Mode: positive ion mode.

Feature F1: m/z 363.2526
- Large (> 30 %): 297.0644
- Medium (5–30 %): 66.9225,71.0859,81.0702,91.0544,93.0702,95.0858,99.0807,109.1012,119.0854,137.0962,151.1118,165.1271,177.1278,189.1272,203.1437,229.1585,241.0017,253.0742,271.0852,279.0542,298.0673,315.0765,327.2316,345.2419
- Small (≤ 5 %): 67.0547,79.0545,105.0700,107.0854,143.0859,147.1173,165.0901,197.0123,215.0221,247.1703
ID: Ion formula probably C22H35O4+. The call may need more than this one scan. Much of the strong signal is not assigned to this ion. RT = 20.5 min

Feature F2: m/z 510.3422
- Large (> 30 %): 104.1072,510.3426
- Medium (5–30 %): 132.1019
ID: Likely LDGCC 18:4, CCC=CCC=CCC=CCC=CCCCCC(=O)OCC(O)COC(OCC[N+](C)(C)C)C(=O)[O-] or a close isomer (C28H47NO7, [M+H]+). Likely class: Fatty Acyls. Confidence 0.78. RT = 20.5 min.
Peaks: 104.1072 = C5H14NO+; 132.1019 = C6H14NO2+; 510.3426 = precursor
Chance of each structure for C28H47NO7 [M+H]+: LDGCC 18:4, CCC=CCC=CCC=CCC=CCCCCC(=O)OCC(O)COC(OCC[N+](C)(C)C)C(=O)[O-] 78%; something else 22%

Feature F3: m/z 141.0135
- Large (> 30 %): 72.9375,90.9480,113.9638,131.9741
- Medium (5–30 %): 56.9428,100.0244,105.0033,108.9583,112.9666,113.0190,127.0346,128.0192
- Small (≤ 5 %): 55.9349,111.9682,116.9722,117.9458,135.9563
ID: Reads as inorganic or metal-containing ion. Confidence 0.80. RT = 20.4 min

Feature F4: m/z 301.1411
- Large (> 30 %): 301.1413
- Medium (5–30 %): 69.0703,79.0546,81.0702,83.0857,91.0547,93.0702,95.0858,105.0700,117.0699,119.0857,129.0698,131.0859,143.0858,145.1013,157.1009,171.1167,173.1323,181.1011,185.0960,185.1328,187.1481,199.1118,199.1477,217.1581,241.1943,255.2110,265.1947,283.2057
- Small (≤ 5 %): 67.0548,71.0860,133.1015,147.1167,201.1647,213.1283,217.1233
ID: Ion formula probably C16H22NaO4+. This scan alone may not settle the call. Confidence 0.75. RT = 20.5 min.
Peaks: 67.0548 = C5H7+; 69.0703 = C5H9+; 71.0860 = C5H11+; 79.0546 = C6H7+; 81.0702 = C6H9+; 83.0857 = C6H11+; 91.0547 = C7H7+; 93.0702 = C7H9+; 95.0858 = C7H11+; 105.0700 = C8H9+ (C8H13NaO4 lost); 117.0699 = C9H9+ (C7H13NaO4 lost); 119.0857 = C9H11+ (C7H11NaO4 lost); 129.0698 = C10H9+ (C6H13NaO4 lost); 131.0859 = C10H11+ (C6H11NaO4 lost); 133.1015 = C10H13+ (C6H9NaO4 lost); 143.0858 = C11H11+ (C5H11NaO4 lost); 145.1013 = C11H13+ (C5H9NaO4 lost); 147.1167 = C11H15+ (C5H7NaO4 lost); 157.1009 = C12H13+ (C4H9NaO4 lost); 171.1167 = C13H15+ (C3H7NaO4 lost); 173.1323 = C13H17+ (C3H5NaO4 lost); 181.1011 = C14H13+ (C2H9NaO4 lost); 185.0960 = C13H13O+ (C3H9NaO3 lost); 185.1328 = C14H17+ (C2H5NaO4 lost); 187.1481 = C14H19+ (C2H3NaO4 lost); 199.1118 = C14H15O+ (C2H7NaO3 lost); 199.1477 = C15H19+ (CH3NaO4 lost); 213.1283 = C15H17O+ (CH5NaO3 lost); 217.1233 = C14H17O2+ (C2H5NaO2 lost); 301.1413 = precursor

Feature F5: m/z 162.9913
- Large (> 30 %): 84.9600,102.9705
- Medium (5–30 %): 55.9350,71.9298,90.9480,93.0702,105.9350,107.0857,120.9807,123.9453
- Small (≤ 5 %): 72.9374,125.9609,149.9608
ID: Reads as inorganic or metal-containing ion. Confidence 0.80. RT = 20.5 min

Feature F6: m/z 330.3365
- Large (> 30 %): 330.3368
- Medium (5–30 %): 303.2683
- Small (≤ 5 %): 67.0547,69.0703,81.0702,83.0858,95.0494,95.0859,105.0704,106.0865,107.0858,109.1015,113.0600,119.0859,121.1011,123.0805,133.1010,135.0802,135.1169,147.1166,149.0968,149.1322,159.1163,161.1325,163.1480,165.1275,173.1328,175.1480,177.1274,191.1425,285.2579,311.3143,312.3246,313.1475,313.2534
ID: Ion formula probably C20H44NO2+. The call may need more than this one scan. RT = 20.5 min

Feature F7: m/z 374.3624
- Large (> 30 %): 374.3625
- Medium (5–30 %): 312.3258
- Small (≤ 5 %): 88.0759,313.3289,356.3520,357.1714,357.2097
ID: Tentatively 2-[hexadecyl-[2-(2-hydroxyethoxy)ethyl]amino]ethanol, CCCCCCCCCCCCCCCCN(CCO)CCOCCO or a related isomer (C22H47NO3, [M+H]+). Confidence 0.68. RT = 20.4 min.
Peaks: 88.0759 = C4H10NO+; 312.3258 = C20H42NO+ (C2H6O2 lost); 356.3520 = C22H46NO2+ (H2O lost); 374.3625 = precursor
Chance of each structure for C22H47NO3 [M+H]+: 2-[hexadecyl-[2-(2-hydroxyethoxy)ethyl]amino]ethanol, CCCCCCCCCCCCCCCCN(CCO)CCOCCO 68%; something else 32%

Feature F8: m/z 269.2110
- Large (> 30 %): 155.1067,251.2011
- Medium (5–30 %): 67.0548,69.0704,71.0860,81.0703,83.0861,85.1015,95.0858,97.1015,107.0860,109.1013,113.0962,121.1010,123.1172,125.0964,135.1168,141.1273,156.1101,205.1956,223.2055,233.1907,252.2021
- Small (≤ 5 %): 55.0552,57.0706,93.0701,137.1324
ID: A weak lead: FA 16:2;O, C16H28O3, [M+H]+. Confidence 0.55. RT = 20.5 min.
Peaks: 55.0552 = C4H7+; 57.0706 = C4H9+; 67.0548 = C5H7+; 69.0704 = C5H9+; 71.0860 = C5H11+ (C11H18O3 lost); 81.0703 = C6H9+ (C10H20O3 lost); 83.0861 = C6H11+ (C10H18O3 lost); 85.1015 = C6H13+ (C10H16O3 lost); 93.0701 = C7H9+ (C9H20O3 lost); 95.0858 = C7H11+ (C9H18O3 lost); 97.1015 = C7H13+ (C9H16O3 lost); 107.0860 = C8H11+ (C8H18O3 lost); 109.1013 = C8H13+ (C8H16O3 lost); 113.0962 = C7H13O+ (C9H16O2 lost); 121.1010 = C9H13+ (C7H16O3 lost); 123.1172 = C9H15+ (C7H14O3 lost); 125.0964 = C8H13O+ (C8H16O2 lost); 135.1168 = C10H15+ (C6H14O3 lost); 137.1324 = C10H17+ (C6H12O3 lost); 141.1273 = C9H17O+ (C7H12O2 lost); 155.1067 = C9H15O2+ (C7H14O lost); 205.1956 = C15H25+ (CH2O2 + H2O lost); 223.2055 = C15H27O+ (CH2O2 lost); 233.1907 = C16H25O+ (2 H2O lost); 251.2011 = C16H27O2+ (H2O lost)

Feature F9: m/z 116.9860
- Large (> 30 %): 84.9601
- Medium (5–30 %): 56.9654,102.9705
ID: Reads as inorganic or metal-containing ion. Confidence 0.80. RT = 20.4 min

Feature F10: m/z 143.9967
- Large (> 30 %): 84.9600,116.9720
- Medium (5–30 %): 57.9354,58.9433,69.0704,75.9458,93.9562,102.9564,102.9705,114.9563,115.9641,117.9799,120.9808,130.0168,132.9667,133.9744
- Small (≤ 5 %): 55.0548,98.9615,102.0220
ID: Reads as inorganic or metal-containing ion. Confidence 0.80. RT = 20.4 min

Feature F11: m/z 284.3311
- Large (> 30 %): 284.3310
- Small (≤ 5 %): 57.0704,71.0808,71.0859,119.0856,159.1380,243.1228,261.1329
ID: Ion formula probably C19H42N+. RT = 20.4 min

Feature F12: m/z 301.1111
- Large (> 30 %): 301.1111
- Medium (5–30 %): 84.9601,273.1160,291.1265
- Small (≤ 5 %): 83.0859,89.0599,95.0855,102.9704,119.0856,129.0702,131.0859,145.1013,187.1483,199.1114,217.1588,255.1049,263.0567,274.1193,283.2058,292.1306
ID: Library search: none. No confident formula. Losses from the precursor: CO to 273.1160. Small ions: 131.0859 C10H11+, 119.0856 C9H11+, 83.0859 C6H11+. RT = 20.4 min

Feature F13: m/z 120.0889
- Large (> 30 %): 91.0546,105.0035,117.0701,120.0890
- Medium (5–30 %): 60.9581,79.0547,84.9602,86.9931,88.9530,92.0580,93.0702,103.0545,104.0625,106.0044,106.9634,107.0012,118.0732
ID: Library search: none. No confident formula. RT = 20.4 min

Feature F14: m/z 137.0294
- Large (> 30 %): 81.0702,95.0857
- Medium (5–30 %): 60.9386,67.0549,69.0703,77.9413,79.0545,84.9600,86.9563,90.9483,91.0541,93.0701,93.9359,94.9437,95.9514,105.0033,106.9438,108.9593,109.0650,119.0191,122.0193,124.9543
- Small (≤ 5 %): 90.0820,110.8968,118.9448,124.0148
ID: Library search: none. No confident formula. Losses from the precursor: H2O to 119.0191. Small ions: 91.0541 C7H7+. RT = 20.4 min

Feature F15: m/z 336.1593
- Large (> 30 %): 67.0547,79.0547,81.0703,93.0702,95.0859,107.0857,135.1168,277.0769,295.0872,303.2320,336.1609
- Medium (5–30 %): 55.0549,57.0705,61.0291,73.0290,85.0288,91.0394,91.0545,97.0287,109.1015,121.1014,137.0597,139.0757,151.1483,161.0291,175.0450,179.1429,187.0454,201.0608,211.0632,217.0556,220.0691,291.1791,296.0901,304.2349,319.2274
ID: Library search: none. No confident formula. Small ions: 151.1483 C11H19+, 135.1168 C10H15+, 121.1014 C9H13+, 109.1015 C8H13+, 107.0857 C8H11+, 97.0287 C5H5O2+, 95.0859 C7H11+, 93.0702 C7H9+, 91.0545 C7H7+, 91.0394 C3H7O3+, 85.0288 C4H5O2+, 81.0703 C6H9+, 79.0547 C6H7+, 73.0290 C3H5O2+, 67.0547 C5H7+, 61.0291 C2H5O2+, 57.0705 C4H9+, 55.0549 C4H7+. RT = 20.5 min

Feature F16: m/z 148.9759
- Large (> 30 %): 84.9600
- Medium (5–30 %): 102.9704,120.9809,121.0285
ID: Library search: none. No confident formula. Losses from the precursor: CO to 120.9809, CH2O2 to 102.9704, CH2O2 + H2O to 84.9600. RT = 20.5 min

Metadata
Source: Pavona decussata
MS platform: ThermoTM Q-ExactiveTM mass spectrometer
Preparation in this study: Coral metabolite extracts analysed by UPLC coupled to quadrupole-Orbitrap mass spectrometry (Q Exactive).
Material: coral
Data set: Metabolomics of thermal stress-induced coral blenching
